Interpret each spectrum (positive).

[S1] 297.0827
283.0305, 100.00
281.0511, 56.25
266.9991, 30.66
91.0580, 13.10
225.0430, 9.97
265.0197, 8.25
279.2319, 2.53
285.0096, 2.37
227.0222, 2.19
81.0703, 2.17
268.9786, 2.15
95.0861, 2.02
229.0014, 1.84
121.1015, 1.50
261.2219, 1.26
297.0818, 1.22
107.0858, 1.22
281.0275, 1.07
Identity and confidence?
Probably not a sample metabolite as such: iron adduct ion, FeC10H25O4S+. Elutes at 467 s.

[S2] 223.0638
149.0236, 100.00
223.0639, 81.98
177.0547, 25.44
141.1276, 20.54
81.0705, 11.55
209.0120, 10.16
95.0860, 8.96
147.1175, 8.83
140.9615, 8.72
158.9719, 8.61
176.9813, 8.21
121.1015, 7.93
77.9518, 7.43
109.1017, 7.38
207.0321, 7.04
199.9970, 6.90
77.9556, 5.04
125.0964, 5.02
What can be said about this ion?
Fragments with one fitting formula: 125.0964 C8H13O+, 95.0860 C7H11+, 81.0705 C6H9+. Formula: undetermined. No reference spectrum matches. Elutes at 471 s.

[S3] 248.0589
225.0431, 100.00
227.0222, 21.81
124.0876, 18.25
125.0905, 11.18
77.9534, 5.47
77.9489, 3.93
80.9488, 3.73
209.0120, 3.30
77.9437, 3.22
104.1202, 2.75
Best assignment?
Reads as siloxane background ion. Elutes at 472 s.

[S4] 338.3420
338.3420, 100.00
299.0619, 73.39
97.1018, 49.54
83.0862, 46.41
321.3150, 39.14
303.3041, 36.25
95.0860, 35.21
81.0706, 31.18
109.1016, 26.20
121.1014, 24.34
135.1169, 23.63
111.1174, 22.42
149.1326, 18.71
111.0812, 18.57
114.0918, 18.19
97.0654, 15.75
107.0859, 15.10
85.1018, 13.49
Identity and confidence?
Losses from the precursor: NH3 to 321.3150, H2O + NH3 to 303.3041. Fragments with one fitting formula: 135.1169 C10H15+, 121.1014 C9H13+, 114.0918 C6H12NO+, 111.1174 C8H15+, 111.0812 C7H11O+, 109.1016 C8H13+, 107.0859 C8H11+, 97.1018 C7H13+, 97.0654 C6H9O+, 95.0860 C7H11+, 85.1018 C6H13+, 83.0862 C6H11+, 81.0706 C6H9+. Formula: undetermined. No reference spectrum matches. Elutes at 477 s.

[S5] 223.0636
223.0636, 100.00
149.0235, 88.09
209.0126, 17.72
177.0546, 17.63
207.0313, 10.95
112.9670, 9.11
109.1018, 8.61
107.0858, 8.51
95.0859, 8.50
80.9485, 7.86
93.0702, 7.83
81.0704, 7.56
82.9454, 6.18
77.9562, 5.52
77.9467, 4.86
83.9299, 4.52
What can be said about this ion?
Fragments with one fitting formula: 107.0858 C8H11+, 95.0859 C7H11+, 93.0702 C7H9+, 81.0704 C6H9+. Formula: undetermined. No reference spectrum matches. Elutes at 480 s.

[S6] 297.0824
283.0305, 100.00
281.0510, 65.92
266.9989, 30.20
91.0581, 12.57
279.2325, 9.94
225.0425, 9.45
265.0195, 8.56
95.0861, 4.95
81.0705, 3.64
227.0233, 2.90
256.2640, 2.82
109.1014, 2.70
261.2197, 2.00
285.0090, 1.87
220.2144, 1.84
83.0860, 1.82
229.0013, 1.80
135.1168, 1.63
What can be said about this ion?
Probably not a sample metabolite as such: iron adduct ion, FeC10H25O4S+. Elutes at 481 s.

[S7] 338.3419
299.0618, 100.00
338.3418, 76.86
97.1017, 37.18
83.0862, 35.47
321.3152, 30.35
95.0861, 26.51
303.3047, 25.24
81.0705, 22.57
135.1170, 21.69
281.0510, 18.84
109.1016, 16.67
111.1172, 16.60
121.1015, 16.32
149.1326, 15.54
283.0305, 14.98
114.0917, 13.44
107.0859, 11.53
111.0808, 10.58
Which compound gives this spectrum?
Losses from the precursor: NH3 to 321.3152, H2O + NH3 to 303.3047. Fragments with one fitting formula: 135.1170 C10H15+, 121.1015 C9H13+, 114.0917 C6H12NO+, 111.1172 C8H15+, 111.0808 C7H11O+, 109.1016 C8H13+, 107.0859 C8H11+, 97.1017 C7H13+, 95.0861 C7H11+, 83.0862 C6H11+, 81.0705 C6H9+. Formula: undetermined. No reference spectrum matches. Elutes at 482 s.

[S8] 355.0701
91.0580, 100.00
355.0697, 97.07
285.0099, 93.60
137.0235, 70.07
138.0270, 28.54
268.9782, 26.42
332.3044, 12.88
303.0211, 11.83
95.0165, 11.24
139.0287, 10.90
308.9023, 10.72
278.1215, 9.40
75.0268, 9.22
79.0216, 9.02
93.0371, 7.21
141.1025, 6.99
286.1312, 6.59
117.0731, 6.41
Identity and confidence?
Fragments with one fitting formula: 141.1025 C7H13N2O+. Formula: undetermined. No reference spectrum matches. Elutes at 483 s.

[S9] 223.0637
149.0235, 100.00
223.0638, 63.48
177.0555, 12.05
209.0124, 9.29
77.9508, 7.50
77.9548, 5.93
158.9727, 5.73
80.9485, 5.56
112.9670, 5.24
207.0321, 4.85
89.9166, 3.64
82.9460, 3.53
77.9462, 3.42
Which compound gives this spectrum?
Probably not a sample metabolite as such: calcium adduct ion, CaC10H15O3+. Elutes at 486 s.

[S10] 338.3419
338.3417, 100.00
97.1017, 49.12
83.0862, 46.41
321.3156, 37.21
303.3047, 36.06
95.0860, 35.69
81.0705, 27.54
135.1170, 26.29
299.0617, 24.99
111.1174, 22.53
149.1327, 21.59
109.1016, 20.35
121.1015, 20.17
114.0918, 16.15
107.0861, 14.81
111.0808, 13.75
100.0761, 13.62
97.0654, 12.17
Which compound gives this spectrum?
Likely formula C22H43NO ([M+H]+, ion C22H44NO+). Elutes at 492 s.
Peak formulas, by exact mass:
  338.3417 precursor
  321.3156 C22H41O+ loss of NH3
  303.3047 C22H39+ loss of H2O + NH3
  149.1327 C11H17+
  135.1170 C10H15+
  121.1015 C9H13+
  114.0918 C6H12NO+
  111.1174 C8H15+
  111.0808 C7H11O+
  109.1016 C8H13+
  107.0861 C8H11+
  100.0761 C5H10NO+
  97.1017 C7H13+
  97.0654 C6H9O+
  95.0860 C7H11+
  83.0862 C6H11+
  81.0705 C6H9+

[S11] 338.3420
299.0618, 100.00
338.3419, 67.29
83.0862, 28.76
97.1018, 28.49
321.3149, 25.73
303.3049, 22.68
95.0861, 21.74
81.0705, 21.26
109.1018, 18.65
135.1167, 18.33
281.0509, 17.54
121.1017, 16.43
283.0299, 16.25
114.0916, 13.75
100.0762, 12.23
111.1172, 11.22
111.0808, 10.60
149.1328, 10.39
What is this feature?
Losses from the precursor: NH3 to 321.3149, H2O + NH3 to 303.3049. Fragments with one fitting formula: 135.1167 C10H15+, 121.1017 C9H13+, 114.0916 C6H12NO+, 111.1172 C8H15+, 111.0808 C7H11O+, 109.1018 C8H13+, 100.0762 C5H10NO+, 97.1018 C7H13+, 95.0861 C7H11+, 83.0862 C6H11+, 81.0705 C6H9+. Formula: undetermined. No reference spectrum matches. Elutes at 497 s.

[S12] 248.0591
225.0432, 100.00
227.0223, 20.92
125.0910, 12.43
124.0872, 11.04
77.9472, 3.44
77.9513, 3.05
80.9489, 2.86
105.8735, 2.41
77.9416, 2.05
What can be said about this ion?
Reads as siloxane background ion. Elutes at 498 s.

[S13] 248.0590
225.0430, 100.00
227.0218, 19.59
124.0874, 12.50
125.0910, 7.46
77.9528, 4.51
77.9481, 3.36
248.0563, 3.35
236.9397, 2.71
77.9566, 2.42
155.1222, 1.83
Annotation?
Reads as siloxane background ion. Elutes at 503 s.

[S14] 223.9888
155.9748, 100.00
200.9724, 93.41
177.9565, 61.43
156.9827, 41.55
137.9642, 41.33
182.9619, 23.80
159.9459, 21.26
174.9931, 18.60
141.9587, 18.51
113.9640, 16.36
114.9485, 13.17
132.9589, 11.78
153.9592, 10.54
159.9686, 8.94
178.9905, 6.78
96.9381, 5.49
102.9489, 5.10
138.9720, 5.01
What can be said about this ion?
Reads as inorganic or metal-containing ion. Elutes at 596 s.

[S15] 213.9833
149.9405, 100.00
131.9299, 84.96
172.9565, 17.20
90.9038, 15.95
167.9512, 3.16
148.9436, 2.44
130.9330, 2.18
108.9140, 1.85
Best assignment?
Reads as inorganic or metal-containing ion. Elutes at 597 s.

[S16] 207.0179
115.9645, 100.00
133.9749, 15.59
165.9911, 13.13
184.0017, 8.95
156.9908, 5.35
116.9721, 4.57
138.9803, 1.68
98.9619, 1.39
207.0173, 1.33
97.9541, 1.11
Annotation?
Reads as inorganic or metal-containing ion. Elutes at 600 s.

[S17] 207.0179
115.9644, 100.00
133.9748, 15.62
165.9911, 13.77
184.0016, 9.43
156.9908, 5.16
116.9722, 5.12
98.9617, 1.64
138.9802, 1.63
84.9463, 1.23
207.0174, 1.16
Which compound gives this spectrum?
Reads as inorganic or metal-containing ion. Elutes at 605 s.

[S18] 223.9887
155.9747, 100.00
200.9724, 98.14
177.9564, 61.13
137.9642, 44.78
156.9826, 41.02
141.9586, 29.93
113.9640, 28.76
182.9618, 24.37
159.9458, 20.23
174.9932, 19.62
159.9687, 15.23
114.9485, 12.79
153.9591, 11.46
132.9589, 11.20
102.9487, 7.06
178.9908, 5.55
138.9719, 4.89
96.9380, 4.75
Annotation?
Reads as inorganic or metal-containing ion. Elutes at 606 s.

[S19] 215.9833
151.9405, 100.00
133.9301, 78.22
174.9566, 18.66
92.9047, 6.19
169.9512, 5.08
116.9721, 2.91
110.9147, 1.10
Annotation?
Reads as inorganic or metal-containing ion. Elutes at 607 s.

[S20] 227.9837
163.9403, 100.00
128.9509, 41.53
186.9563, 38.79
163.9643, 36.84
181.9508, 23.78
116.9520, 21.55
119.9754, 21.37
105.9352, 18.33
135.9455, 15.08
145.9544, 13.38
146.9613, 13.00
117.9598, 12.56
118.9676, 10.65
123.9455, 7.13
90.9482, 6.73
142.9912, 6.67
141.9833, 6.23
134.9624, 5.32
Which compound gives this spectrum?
Reads as inorganic or metal-containing ion. Elutes at 607 s.

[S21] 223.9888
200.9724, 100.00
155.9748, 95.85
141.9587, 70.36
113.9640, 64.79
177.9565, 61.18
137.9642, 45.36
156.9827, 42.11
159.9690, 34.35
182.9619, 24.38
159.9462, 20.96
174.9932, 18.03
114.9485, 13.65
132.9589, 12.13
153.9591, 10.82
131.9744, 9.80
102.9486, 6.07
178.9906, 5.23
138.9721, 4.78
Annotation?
Reads as inorganic or metal-containing ion. Elutes at 611 s.

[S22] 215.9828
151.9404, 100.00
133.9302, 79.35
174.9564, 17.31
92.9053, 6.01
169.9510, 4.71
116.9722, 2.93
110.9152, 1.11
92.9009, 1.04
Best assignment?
Reads as inorganic or metal-containing ion. Elutes at 612 s.

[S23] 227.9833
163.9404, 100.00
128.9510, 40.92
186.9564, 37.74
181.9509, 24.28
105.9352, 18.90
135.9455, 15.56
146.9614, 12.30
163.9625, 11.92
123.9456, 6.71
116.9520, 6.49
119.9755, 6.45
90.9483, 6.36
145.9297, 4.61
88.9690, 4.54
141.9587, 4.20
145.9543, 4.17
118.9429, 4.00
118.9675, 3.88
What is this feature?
Reads as inorganic or metal-containing ion. Elutes at 612 s.

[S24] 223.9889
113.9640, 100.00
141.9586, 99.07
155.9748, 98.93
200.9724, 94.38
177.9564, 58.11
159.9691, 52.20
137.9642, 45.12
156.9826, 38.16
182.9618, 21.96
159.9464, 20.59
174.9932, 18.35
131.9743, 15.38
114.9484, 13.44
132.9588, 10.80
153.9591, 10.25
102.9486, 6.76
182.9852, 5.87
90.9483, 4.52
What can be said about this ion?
Reads as inorganic or metal-containing ion. Elutes at 616 s.

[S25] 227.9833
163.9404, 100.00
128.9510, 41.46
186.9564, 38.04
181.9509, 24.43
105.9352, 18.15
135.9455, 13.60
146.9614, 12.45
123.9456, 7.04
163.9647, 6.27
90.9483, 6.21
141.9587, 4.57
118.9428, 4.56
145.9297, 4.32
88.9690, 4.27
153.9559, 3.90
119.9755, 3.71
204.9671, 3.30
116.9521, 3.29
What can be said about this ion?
Reads as inorganic or metal-containing ion. Elutes at 617 s.

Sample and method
Instrument: Q Exactive
This injection: run type: standard; dose: 100 uM iron; material: siderophore standard mixture; ph: 2
Data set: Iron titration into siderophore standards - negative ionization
